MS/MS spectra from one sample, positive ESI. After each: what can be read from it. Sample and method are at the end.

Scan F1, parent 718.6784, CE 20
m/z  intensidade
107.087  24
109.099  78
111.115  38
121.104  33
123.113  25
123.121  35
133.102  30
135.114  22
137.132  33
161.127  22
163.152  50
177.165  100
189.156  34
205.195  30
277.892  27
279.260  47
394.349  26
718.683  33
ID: No confident formula. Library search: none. RT 422 s.

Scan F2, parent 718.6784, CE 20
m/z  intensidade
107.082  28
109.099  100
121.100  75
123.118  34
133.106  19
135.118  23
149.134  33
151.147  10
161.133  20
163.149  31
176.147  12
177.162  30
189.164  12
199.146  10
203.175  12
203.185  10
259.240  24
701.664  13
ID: Small ions: 163.149 C12H19+, 161.133 C12H17+. No confident formula. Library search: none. RT 421 s.

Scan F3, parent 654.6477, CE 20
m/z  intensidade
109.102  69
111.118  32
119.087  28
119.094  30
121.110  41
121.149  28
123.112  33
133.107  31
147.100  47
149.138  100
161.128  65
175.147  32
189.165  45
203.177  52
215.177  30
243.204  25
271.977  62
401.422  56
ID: Small ions: 111.118 C8H15+, 109.102 C8H13+. No confident formula. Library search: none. RT 421 s.

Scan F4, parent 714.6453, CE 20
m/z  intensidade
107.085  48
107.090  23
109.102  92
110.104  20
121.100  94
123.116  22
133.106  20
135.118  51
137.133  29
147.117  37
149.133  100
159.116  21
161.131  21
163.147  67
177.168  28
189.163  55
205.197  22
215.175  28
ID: Small ions: 159.116 C12H15+, 147.117 C11H15+, 137.133 C10H17+. No confident formula. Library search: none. RT 421 s.

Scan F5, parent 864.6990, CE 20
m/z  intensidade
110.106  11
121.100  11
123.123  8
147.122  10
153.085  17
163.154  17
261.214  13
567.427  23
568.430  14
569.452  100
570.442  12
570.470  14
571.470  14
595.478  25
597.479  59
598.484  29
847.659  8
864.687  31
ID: Composition C55H94NO6+; not identified further. RT 426 s.

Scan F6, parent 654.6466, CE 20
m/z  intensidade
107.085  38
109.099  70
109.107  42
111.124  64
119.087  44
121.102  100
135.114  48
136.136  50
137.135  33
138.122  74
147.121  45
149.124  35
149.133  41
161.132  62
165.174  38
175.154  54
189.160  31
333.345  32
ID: Small ions: 161.132 C12H17+, 107.085 C8H11+. No confident formula. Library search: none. RT 422 s.

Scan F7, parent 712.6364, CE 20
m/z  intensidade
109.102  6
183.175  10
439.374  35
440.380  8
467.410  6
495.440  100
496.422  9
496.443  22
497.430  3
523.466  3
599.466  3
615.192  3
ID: C43H86NO6+; most likely C43H82O6 as [M+NH4]+. No structure assigned. Likely class: Glycerolipids. This scan alone may not settle the call. (p = 0.90). RT 426 s.
Annotated peaks: m/z 495.440 C31H59O4+; m/z 467.410 C29H55O4+; m/z 183.175 C12H23O+; m/z 109.102 C8H13+

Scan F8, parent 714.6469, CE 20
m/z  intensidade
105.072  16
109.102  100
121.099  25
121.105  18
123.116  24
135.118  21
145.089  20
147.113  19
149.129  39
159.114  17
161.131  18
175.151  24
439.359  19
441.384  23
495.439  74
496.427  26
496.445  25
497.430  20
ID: Tentative composition C43H86NO6+. What was isolated is the M+2 isotope of that ion. RT 423 s.

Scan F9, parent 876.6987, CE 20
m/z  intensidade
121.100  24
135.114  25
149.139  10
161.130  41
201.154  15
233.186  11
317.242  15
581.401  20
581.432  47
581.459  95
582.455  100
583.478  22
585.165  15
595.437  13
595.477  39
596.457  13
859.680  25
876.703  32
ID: Tentative composition C56H94NO6+. (p = 0.87). RT 421 s.
Annotated peaks: m/z 876.703 precursor; m/z 859.680 C56H91O6+ (loss of NH3); m/z 595.477 C35H65NO6+•; m/z 595.437 C38H59O5+; m/z 582.455 C37H60NO4+; m/z 581.459 C38H61O4+

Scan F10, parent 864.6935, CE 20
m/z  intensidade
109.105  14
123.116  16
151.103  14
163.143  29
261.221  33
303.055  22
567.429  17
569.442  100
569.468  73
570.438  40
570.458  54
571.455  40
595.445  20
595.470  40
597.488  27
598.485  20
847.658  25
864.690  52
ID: Small ions: 163.143 C7H19N2O2+. No confident formula. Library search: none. RT 424 s.

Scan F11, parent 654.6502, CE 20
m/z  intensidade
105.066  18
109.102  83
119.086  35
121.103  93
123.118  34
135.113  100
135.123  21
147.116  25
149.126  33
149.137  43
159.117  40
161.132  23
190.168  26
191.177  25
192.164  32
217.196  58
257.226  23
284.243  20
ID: Small ions: 159.117 C12H15+, 119.086 C9H11+, 109.102 C8H13+, 105.066 C3H9N2O2+. No confident formula. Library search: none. RT 423 s.

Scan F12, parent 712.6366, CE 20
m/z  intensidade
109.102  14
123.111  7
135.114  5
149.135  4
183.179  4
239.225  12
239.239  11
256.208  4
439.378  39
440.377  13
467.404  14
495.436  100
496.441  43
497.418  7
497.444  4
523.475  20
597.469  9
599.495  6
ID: Tentative composition C43H86NO6+. This scan alone may not settle the call. RT 427 s.

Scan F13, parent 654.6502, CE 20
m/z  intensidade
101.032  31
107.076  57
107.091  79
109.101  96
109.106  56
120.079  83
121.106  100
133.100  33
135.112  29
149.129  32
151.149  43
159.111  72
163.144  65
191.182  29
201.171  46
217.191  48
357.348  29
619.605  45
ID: Small ions: 151.149 C11H19+, 109.101 C8H13+. No confident formula. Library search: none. RT 424 s.

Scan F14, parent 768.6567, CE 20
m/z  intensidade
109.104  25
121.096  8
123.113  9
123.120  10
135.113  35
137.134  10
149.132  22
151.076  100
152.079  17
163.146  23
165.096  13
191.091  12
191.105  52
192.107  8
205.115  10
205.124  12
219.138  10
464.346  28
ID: Tentative composition C53H86NO2+. This scan alone may not settle the call. Some main peaks are unassigned, so the spectrum may be mixed. RT 428 s.

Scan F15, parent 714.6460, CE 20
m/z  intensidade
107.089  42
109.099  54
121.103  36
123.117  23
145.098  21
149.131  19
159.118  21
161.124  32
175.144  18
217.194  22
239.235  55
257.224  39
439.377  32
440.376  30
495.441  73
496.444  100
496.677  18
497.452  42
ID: Tentative composition C43H86NO6+. What was isolated is the M+2 isotope of that ion. RT 423 s.

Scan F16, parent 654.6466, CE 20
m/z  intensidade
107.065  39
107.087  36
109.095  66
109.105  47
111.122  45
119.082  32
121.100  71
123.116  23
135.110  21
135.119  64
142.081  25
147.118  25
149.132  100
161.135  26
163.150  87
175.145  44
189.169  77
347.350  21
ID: Small ions: 147.118 C11H15+, 107.087 C8H11+. No confident formula. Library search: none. RT 423 s.

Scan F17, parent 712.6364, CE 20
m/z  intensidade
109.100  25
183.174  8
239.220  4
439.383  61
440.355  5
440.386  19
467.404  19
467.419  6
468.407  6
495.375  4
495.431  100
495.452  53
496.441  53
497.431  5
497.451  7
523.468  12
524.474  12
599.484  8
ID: Tentative composition C43H86NO6+. RT 427 s.

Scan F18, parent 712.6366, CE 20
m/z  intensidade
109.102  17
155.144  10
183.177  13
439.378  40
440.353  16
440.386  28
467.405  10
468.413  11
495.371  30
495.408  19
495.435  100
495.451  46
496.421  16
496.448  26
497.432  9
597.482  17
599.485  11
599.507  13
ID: Tentative composition C43H86NO6+. RT 428 s.

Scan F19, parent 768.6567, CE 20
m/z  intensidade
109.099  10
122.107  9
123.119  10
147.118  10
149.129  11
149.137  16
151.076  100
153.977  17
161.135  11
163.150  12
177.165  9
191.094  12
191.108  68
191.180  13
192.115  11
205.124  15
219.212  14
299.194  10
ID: C53H86NO2+; most likely C53H82O2 as [M+NH4]+. No structure assigned. Likely class: Prenol lipids. This scan alone may not settle the call. (p = 0.86). RT 427 s.
Possible structures for C53H82O2 [M+NH4]+ (probability): 0.23 plastochromanol 8, CC(C)=CCCC(C)=CCCC(C)=CCCC(C)=CCCC(C)=CCCC(C)=CCCC(C)=CCCC(C)=CCCC1(C)CCc2cc(O)c(C)c(C)c2O1; 0.10 plastoquinol-9, CC(C)=CCCC(C)=CCCC(C)=CCCC(C)=CCCC(C)=CCCC(C)=CCCC(C)=CCCC(C)=CCCC(C)=CCc1cc(O)c(C)c(C)c1O; 0.67 not listed
Annotated peaks: m/z 219.212 C16H27+; m/z 192.115 C12H16O2+•; m/z 191.180 C14H23+; m/z 191.108 C12H15O2+; m/z 191.094 C11H13NO2+•; m/z 177.165 C13H21+; m/z 151.076 C9H11O2+

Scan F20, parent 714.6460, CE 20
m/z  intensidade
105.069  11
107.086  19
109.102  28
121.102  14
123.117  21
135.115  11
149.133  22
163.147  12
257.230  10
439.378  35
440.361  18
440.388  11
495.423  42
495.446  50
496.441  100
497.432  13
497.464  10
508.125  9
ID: Tentative composition C43H86NO6+. What was isolated is the M+2 isotope of that ion. RT 424 s.

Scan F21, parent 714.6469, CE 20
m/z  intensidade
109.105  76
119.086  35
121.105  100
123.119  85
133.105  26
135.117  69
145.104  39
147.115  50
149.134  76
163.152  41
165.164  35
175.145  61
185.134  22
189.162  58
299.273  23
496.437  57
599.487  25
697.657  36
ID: Small ions: 165.164 C12H21+, 119.086 C9H11+. No confident formula. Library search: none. RT 422 s.

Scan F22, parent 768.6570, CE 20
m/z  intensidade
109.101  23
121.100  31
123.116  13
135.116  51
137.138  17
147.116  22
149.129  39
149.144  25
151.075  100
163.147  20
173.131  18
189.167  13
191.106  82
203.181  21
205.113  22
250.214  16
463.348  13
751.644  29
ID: C53H86NO2+; most likely C53H82O2 as [M+NH4]+. No structure assigned. Likely class: Prenol lipids. This scan alone may not settle the call. (p = 0.86). RT 431 s.
Possible structures for C53H82O2 [M+NH4]+ (probability): 0.23 plastochromanol 8, CC(C)=CCCC(C)=CCCC(C)=CCCC(C)=CCCC(C)=CCCC(C)=CCCC(C)=CCCC(C)=CCCC1(C)CCc2cc(O)c(C)c(C)c2O1; 0.10 plastoquinol-9, CC(C)=CCCC(C)=CCCC(C)=CCCC(C)=CCCC(C)=CCCC(C)=CCCC(C)=CCCC(C)=CCCC(C)=CCc1cc(O)c(C)c(C)c1O; 0.67 not listed
Annotated peaks: m/z 751.644 C53H83O2+ (loss of NH3); m/z 463.348 C31H45NO2+•; m/z 191.106 C12H15O2+; m/z 163.147 C12H19+; m/z 151.075 C9H11O2+; m/z 147.116 C11H15+; m/z 109.101 C8H13+

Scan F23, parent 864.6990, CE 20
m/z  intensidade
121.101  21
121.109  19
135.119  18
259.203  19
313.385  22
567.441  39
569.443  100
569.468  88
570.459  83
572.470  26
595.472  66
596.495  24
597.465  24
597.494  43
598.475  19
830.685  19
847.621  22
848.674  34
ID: Tentative composition C55H94NO6+. Likely class: Glycerolipids. (p = 0.84). RT 425 s.
Annotated peaks: m/z 848.674 C54H90NO6+ (loss of CH4); m/z 830.685 C55H90O5+•; m/z 595.472 C39H63O4+; m/z 572.470 C36H62NO4+; m/z 569.443 C36H59NO4+•; m/z 567.441 C37H59O4+

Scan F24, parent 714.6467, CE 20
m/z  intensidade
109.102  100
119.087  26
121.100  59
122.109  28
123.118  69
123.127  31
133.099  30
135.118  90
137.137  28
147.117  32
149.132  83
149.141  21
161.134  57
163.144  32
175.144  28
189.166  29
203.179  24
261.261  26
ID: Small ions: 163.144 C7H19N2O2+, 161.134 C12H17+, 147.117 C11H15+, 109.102 C8H13+. No confident formula. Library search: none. RT 422 s.

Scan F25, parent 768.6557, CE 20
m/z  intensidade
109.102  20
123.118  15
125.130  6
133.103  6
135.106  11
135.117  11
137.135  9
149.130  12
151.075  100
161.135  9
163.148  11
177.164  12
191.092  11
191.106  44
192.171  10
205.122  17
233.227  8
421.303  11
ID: C53H86NO2+; most likely C53H82O2 as [M+NH4]+. No structure assigned. Likely class: Prenol lipids. (p = 0.88). RT 429 s.
Possible structures for C53H82O2 [M+NH4]+ (probability): 0.17 plastochromanol 8, CC(C)=CCCC(C)=CCCC(C)=CCCC(C)=CCCC(C)=CCCC(C)=CCCC(C)=CCCC(C)=CCCC1(C)CCc2cc(O)c(C)c(C)c2O1; 0.12 plastoquinol-9, CC(C)=CCCC(C)=CCCC(C)=CCCC(C)=CCCC(C)=CCCC(C)=CCCC(C)=CCCC(C)=CCCC(C)=CCc1cc(O)c(C)c(C)c1O; 0.71 not listed
Annotated peaks: m/z 233.227 C17H29+; m/z 205.122 C13H17O2+; m/z 191.106 C12H15O2+; m/z 177.164 C13H21+; m/z 163.148 C12H19+; m/z 151.075 C9H11O2+; m/z 109.102 C8H13+

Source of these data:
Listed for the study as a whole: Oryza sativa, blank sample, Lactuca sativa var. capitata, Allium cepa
Mass spectrometer: Waters Xevo G2 Q-Tof
Sample metadata: tissue: leaf; organism: Laurus nobilis
Dataset: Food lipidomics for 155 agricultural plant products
